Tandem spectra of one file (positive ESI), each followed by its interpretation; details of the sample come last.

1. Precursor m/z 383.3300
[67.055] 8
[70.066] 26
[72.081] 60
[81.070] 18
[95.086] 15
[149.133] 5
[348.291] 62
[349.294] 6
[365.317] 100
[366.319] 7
By mass alone: 95.086 C7H11+, 81.070 C6H9+, 72.081 C4H10N+, 70.066 C4H8N+, 67.055 C5H7+. Commonly read as 70.066 (proline immonium), though other structures fit. tR 273 s.

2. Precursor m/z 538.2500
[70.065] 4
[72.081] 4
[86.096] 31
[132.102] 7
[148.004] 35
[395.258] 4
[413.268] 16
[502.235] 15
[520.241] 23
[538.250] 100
Mass differences fit H2O to 520.241. By mass alone: 132.102 C6H14NO2+, 86.096 C5H12N+, 72.081 C4H10N+, 70.065 C4H8N+. Commonly read as 86.096 (leucine or isoleucine immonium), though other structures fit. tR 273 s.

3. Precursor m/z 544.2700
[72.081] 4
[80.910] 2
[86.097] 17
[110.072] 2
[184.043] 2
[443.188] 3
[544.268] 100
By mass alone: 110.072 C5H8N3+, 86.097 C5H12N+, 72.081 C4H10N+. Commonly read as 86.097 (leucine or isoleucine immonium), though other structures fit. tR 274 s.

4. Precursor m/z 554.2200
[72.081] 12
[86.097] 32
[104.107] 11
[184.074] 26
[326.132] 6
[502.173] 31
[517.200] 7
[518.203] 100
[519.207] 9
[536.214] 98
By mass alone: 104.107 C5H14NO+, 86.097 C5H12N+, 72.081 C4H10N+. tR 274 s.

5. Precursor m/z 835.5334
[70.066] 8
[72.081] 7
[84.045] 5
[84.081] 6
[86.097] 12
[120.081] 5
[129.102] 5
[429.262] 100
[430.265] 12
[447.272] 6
By mass alone: 86.097 C5H12N+, 84.081 C5H10N+, 72.081 C4H10N+, 70.066 C4H8N+. tR 275 s.

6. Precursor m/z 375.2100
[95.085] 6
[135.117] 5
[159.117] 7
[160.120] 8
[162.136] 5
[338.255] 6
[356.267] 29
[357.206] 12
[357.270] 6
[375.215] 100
By mass alone: 159.117 C12H15+, 135.117 C10H15+, 95.085 C7H11+. tR 275 s.

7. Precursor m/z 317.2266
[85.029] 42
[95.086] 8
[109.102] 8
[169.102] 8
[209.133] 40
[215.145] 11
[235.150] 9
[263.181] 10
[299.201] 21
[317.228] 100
Tentative composition C24H29+. This scan alone may not settle the call. tR 276 s.

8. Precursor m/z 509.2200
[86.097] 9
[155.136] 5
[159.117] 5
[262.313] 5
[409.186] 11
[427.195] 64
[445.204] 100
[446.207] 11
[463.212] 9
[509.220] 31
Mass differences fit CH2O2 + H2O to 445.204. By mass alone: 159.117 C12H15+, 86.097 C5H12N+. tR 278 s.

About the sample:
Sample origin: Mus musculus
Instrument: Q Exactive
Sample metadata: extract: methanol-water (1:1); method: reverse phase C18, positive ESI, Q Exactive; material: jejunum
Project: ABX 3D Mouse Plates 1-16
Tags: 3DMouse
Accession: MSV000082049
